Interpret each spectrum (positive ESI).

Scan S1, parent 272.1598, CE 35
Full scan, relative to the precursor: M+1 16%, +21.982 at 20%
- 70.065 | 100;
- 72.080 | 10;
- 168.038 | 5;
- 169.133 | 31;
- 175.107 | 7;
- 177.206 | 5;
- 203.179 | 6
[M+H]+ of C12H21N3O4; probably Pro-Val-Gly, CC(C)C(NC(=O)C1CCCN1)C(=O)NCC(=O)O or a near isomer. Likely class: Carboxylic acids and derivatives. RT = 8.9 min.
Peaks: 70.065 C4H8N+; 72.080 C4H10N+; 169.133 C9H17N2O+; 175.107 C7H15N2O3+ (loss of C5H7NO)
Ranked candidates for C12H21N3O4 [M+H]+: Pro-Val-Gly, CC(C)C(NC(=O)C1CCCN1)C(=O)NCC(=O)O, p=80%; none of these, p=20%

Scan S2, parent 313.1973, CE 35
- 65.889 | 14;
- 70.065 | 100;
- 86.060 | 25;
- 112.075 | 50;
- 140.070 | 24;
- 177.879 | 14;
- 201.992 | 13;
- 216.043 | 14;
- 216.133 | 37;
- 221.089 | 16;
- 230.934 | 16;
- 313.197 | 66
C13H25N6O3+; most likely C13H24N6O3 as [M+H]+. No structure assigned. Likely class: Carboxylic acids and derivatives. This scan alone may not settle the call. RT = 8.8 min.
Peaks: 70.065 C4H8N+; 86.060 C4H8NO+; 112.075 C6H10NO+; 140.070 C7H10NO2+; 216.133 C9H18N3O3+ (loss of C4H7N3); 313.197 C13H25N6O3+ (precursor)
Ranked candidates for C13H24N6O3 [M+H]+: NC(=O)C1CCCN1C(=O)CNC(=O)CCCCN=C(N)N (in silico), p=17%; none of these, p=83%

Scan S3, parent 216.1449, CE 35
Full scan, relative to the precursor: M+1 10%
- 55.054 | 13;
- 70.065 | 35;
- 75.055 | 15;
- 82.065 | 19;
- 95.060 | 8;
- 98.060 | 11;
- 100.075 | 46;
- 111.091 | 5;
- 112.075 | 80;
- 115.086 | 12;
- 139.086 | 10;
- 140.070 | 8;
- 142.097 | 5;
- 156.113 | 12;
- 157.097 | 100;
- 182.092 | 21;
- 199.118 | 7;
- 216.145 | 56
[M+H]+ of C8H17N5O2, probably NC(=O)CNC(=O)CCCCN=C(N)N. Likely class: Carboxylic acids and derivatives. RT = 8.9 min.
Peaks: 55.054 C4H7+; 70.065 C4H8N+; 75.055 C2H7N2O+; 82.065 C5H8N+; 95.060 C5H7N2+; 98.060 C5H8NO+; 100.075 C5H10NO+; 111.091 C6H11N2+; 112.075 C6H10NO+; 115.086 C5H11N2O+; 139.086 C7H11N2O+ (loss of CH7N3O); 142.097 C6H12N3O+ (*C(=O)CCCCN=C(N)N); 156.113 C7H14N3O+ (loss of CH4N2O); 157.097 C7H13N2O2+ (*CCCCC(=O)NCC(N)=O); 199.118 C8H15N4O2+ (loss of NH3); 216.145 C8H18N5O2+ (precursor)
Ranked candidates for C8H17N5O2 [M+H]+: NC(=O)CNC(=O)CCCCN=C(N)N, p=71%; NCC(=O)NC(C=O)CCCN=C(N)N, p=5%; none of these, p=24%

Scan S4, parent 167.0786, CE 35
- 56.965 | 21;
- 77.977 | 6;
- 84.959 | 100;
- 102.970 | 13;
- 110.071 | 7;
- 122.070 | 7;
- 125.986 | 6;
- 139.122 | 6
Likely inorganic or metal-containing ion. The spectrum may be mixed. RT = 9.0 min

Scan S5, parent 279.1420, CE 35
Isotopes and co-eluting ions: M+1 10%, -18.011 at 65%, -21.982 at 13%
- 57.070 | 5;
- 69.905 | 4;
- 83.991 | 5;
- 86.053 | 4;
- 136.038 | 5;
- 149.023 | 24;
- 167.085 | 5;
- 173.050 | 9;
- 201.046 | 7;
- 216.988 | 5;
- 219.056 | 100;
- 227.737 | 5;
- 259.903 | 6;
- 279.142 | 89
Composition C11H20N4NaO3+; not identified further. Another ion of the same compound would help confirm this. RT = 8.9 min

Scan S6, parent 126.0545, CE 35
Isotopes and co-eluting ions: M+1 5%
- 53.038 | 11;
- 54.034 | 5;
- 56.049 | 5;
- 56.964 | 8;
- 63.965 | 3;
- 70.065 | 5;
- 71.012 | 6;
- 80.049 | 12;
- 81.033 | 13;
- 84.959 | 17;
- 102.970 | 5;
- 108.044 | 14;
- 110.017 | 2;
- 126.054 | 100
C6H8NO2+; most likely C6H7NO2 as [M+H]+. No structure assigned. RT = 9.0 min.
Peaks: 53.038 C4H5+ (loss of C2H3NO2); 54.034 C3H4N+ (loss of C3H4O2); 56.049 C3H6N+ (loss of C3H2O2); 70.065 C4H8N+ (loss of C2O2); 71.012 C3H3O2+ (loss of C3H5N); 80.049 C5H6N+ (loss of CH2O2); 81.033 C5H5O+ (loss of CH3NO); 108.044 C6H6NO+ (loss of H2O); 126.054 C6H8NO2+ (precursor)
Ranked candidates for C6H7NO2 [M+H]+: 2-methyl-4H-1,4-oxazepin-5-one, CC1=CNC(=O)C=CO1, p=5%; 5-hydroxy-2-methyl-3H-pyridin-4-one, CC1=NC=C(O)C(=O)C1, p=4%; 5-hydroxy-6-methyl-3H-pyridin-4-one, CC1=C(O)C(=O)CC=N1, p=3%; none of these, p=88%

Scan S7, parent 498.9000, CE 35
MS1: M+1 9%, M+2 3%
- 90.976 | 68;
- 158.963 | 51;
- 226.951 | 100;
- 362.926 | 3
Reads as salt cluster ion (C7H3O10F6Na6+). RT = 9.0 min

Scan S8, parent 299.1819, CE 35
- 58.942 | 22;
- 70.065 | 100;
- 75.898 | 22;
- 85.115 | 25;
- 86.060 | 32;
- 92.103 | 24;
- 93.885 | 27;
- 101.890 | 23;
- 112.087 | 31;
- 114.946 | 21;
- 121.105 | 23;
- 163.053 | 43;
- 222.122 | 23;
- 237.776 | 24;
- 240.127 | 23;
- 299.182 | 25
Composition C12H23N6O3+; not identified further. This scan alone may not settle the call. The spectrum may be mixed. RT = 9.0 min

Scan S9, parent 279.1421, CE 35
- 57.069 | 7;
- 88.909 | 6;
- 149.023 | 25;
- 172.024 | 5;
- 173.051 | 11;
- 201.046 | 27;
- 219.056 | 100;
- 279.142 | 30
Composition C11H20N4NaO3+; not identified further. Another ion of the same compound would help confirm this. The spectrum may be mixed. RT = 9.0 min

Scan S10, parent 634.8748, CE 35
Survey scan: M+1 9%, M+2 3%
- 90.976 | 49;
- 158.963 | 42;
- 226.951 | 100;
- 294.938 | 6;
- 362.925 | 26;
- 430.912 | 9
Likely inorganic or metal-containing ion. RT = 8.9 min

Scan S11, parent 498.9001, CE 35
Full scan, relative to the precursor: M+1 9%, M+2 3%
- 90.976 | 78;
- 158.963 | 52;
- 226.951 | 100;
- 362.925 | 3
Reads as salt cluster ion (C7H3O10F6Na6+). RT = 8.9 min

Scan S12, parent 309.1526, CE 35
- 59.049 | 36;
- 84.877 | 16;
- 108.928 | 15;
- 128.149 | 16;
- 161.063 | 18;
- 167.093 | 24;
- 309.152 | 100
C12H22N4NaO4+; most likely C12H22N4O4 as [M+Na]+. No structure assigned. This scan alone may not settle the call. The spectrum may be mixed. RT = 9.0 min.
Peaks: 59.049 C3H7O+; 167.093 C7H11N4O+; 309.152 C12H22N4NaO4+ (precursor)

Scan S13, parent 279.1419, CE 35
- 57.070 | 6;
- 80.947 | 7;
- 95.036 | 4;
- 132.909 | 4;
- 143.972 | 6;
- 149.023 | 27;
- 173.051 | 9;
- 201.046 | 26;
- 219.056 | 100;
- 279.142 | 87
Composition C11H20N4NaO3+; not identified further. Another ion of the same compound would help confirm this. The spectrum may be mixed. RT = 8.8 min

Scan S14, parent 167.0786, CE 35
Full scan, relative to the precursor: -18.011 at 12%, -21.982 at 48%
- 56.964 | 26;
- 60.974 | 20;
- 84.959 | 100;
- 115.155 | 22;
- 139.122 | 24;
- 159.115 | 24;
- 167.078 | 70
Likely inorganic or metal-containing ion. This scan alone may not settle the call. RT = 9.0 min

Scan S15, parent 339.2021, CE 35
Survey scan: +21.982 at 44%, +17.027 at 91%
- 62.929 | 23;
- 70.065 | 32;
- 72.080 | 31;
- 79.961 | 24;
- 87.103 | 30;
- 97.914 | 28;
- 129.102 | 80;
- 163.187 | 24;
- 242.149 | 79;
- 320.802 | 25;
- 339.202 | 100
Composition C16H27N4O4+; not identified further. This scan alone may not settle the call. RT = 8.9 min.
Peaks: 70.065 C4H8N+; 72.080 C4H10N+; 129.102 C6H13N2O+; 242.149 C11H20N3O3+ (loss of C5H7NO); 339.202 C16H27N4O4+ (precursor)
Ranked candidates for C16H26N4O4 [M+H]+: NCCCCC(NC(=O)C1CC=CN1C(=O)C1CCCN1)C(=O)O (in silico), p=12%; none of these, p=88%

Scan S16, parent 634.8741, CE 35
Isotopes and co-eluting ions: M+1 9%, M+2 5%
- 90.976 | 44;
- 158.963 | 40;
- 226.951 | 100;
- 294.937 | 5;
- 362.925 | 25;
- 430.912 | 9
Likely inorganic or metal-containing ion. RT = 9.0 min

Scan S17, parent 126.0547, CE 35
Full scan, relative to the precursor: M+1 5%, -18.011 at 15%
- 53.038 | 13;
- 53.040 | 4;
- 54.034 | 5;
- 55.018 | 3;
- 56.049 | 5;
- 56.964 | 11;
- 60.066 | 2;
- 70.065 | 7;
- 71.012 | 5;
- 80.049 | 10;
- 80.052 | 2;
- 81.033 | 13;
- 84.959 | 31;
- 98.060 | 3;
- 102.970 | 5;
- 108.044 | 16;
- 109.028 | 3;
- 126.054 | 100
C6H8NO2+; most likely C6H7NO2 as [M+H]+. No structure assigned. RT = 8.9 min.
Peaks: 53.038 C4H5+ (loss of C2H3NO2); 54.034 C3H4N+ (loss of C3H4O2); 55.018 C3H3O+ (loss of C3H5NO); 56.049 C3H6N+ (loss of C3H2O2); 70.065 C4H8N+ (loss of C2O2); 71.012 C3H3O2+ (loss of C3H5N); 80.049 C5H6N+ (loss of CH2O2); 81.033 C5H5O+ (loss of CH3NO); 98.060 C5H8NO+ (loss of CO); 108.044 C6H6NO+ (loss of H2O); 109.028 C6H5O2+ (loss of NH3); 126.054 C6H8NO2+ (precursor)
Ranked candidates for C6H7NO2 [M+H]+: 2-methyl-4H-1,4-oxazepin-5-one, CC1=CNC(=O)C=CO1, p=5%; 5-hydroxy-2-methyl-3H-pyridin-4-one, CC1=NC=C(O)C(=O)C1, p=4%; 5-hydroxy-6-methyl-3H-pyridin-4-one, CC1=C(O)C(=O)CC=N1, p=3%; none of these, p=88%

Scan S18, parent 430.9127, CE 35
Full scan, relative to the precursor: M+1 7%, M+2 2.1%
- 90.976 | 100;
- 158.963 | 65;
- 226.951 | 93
Reads as salt cluster ion (C6H6O12Na7+). RT = 9.0 min

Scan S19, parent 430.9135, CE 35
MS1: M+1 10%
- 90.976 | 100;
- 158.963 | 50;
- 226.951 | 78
Reads as salt cluster ion (C6H6O12Na7+). RT = 8.9 min

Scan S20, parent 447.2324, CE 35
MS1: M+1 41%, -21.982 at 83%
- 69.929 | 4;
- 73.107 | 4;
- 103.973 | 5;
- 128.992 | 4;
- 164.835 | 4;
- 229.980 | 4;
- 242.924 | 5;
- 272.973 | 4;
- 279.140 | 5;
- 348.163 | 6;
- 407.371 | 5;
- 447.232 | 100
Tentative composition C19H32N6NaO5+. Another ion of the same compound would help confirm this. RT = 8.8 min

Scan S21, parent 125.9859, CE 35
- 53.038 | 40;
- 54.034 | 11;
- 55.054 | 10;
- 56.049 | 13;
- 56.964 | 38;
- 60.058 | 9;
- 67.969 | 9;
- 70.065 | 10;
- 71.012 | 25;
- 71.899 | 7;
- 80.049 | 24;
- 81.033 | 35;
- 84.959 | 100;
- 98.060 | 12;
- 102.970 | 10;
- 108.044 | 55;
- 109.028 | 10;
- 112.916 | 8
Unknown. The spectrum may be mixed. RT = 8.9 min

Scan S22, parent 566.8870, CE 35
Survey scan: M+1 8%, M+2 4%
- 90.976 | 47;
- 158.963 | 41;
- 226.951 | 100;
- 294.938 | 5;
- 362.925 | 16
Likely inorganic or metal-containing ion. RT = 9.0 min

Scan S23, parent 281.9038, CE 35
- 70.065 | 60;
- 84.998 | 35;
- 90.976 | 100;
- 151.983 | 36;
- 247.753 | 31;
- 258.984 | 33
Likely inorganic or metal-containing ion. RT = 8.8 min

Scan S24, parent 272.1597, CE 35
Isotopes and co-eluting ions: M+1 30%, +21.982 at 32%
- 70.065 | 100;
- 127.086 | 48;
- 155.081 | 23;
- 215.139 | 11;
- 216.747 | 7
[M+H]+ of C12H21N3O4; a weak lead is Gly-Pro-Val, CC(C)C(NC(=O)C1CCCN1C(=O)CN)C(=O)O or something close to it. Likely class: Polypeptides. RT = 9.0 min.
Peaks: 70.065 C4H8N+; 127.086 C6H11N2O+; 155.081 C7H11N2O2+; 215.139 C10H19N2O3+ (loss of C2H3NO)
Ranked candidates for C12H21N3O4 [M+H]+: Gly-Pro-Val, CC(C)C(NC(=O)C1CCCN1C(=O)CN)C(=O)O, p=67%; none of these, p=33%

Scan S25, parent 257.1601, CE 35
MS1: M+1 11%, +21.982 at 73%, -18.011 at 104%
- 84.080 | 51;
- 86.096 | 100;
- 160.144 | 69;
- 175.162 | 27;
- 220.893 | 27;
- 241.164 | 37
C11H21N4O3+; most likely C11H20N4O3 as [M+H]+. No structure assigned. This scan alone may not settle the call. RT = 8.8 min.
Peaks: 84.080 C5H10N+; 86.096 C5H12N+; 160.144 C7H18N3O+ (loss of C4H3NO2)

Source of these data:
Species: Homo sapiens
MS platform: Obitrap ID-X Tribrid
This injection: material: tibial bone; clinical group: deceased body donor; time: 2-10 days (fresh, pre-placement); method: HILIC, positive ESI, metabolomics; decomposition stage: Fresh
Project: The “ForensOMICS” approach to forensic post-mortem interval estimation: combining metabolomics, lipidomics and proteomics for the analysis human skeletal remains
